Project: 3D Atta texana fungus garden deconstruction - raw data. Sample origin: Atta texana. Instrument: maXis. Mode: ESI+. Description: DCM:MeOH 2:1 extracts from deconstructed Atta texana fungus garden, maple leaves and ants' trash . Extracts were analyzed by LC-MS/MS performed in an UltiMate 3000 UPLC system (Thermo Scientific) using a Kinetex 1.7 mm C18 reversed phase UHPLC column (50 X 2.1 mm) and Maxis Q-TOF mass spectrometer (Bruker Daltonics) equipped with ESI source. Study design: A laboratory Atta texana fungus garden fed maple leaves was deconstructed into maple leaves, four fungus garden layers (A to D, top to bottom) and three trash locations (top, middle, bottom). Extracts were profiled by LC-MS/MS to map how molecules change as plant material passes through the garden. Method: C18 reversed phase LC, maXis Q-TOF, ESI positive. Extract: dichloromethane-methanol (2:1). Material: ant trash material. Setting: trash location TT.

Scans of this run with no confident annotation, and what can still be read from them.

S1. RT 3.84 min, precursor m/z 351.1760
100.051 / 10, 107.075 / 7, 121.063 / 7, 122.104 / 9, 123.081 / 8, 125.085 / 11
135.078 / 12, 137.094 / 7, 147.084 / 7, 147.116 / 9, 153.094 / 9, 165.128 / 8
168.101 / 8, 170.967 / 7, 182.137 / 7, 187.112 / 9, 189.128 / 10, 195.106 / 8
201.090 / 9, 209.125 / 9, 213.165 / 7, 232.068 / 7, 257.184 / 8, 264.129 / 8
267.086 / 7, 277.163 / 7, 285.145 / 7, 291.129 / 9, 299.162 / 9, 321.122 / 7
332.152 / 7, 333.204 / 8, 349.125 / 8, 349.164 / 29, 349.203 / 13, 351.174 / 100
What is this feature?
Fragments with one fitting formula: 165.128 C11H17O+, 123.081 C8H11O+.

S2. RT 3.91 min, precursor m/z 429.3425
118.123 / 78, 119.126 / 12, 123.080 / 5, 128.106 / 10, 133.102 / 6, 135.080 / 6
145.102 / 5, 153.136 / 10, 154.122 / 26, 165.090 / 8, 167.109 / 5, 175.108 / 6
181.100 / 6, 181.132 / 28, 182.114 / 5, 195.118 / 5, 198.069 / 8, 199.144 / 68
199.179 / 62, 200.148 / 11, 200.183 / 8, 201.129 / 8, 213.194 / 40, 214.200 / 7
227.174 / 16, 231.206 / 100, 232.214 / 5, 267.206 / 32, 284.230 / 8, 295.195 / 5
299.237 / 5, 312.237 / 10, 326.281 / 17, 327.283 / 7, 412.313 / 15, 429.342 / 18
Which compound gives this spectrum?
Candidate ion formulas, none certain: C22H45N4O4+ 0.80. Under C22H45N4O4+: assigned ions: 267.206 C15H27N2O2+, 231.206 C12H27N2O2+, 199.144 C10H19N2O2+, 195.118 C15H15+, 182.114 C5H16N3O4+, 181.100 C14H13+, 175.108 C7H15N2O3+, 154.122 C9H16NO+, 135.080 C9H11O+, 133.102 C10H13+, 123.080 C8H11O+, 118.123 C6H16NO+.

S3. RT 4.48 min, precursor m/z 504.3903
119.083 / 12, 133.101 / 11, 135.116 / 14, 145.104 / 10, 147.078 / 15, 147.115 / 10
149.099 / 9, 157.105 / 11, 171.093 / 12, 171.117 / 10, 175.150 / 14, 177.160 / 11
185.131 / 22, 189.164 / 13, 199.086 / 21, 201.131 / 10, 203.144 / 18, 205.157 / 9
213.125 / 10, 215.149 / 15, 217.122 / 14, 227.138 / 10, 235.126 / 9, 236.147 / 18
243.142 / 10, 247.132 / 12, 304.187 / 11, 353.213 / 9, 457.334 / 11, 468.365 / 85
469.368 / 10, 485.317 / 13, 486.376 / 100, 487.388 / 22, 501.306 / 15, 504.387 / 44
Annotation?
Tentative composition C27H54NO7+.

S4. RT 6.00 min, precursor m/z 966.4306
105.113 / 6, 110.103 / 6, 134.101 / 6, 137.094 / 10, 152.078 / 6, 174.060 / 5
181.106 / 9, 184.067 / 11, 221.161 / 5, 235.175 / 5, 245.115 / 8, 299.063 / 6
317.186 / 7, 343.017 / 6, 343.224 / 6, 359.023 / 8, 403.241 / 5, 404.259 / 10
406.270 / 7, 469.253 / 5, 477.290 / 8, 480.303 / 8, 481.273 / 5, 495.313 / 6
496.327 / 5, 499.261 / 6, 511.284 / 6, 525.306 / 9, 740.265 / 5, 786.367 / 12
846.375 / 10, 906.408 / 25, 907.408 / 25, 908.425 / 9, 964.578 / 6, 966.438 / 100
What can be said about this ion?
Neutral losses: C2H4O2 to 906.408, C6H12O6 to 786.367. Fragments with one fitting formula: 105.113 C3H13N4+.

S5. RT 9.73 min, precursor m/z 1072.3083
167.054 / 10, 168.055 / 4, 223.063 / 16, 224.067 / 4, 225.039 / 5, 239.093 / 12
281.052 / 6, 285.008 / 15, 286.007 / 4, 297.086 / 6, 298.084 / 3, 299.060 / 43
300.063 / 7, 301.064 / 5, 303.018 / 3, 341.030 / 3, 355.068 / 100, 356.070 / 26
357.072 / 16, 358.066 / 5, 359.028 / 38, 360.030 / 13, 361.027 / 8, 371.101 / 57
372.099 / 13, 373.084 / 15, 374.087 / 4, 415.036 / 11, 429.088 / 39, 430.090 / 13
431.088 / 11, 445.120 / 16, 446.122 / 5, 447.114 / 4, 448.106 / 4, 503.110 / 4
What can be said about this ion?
Likely siloxane background ion.
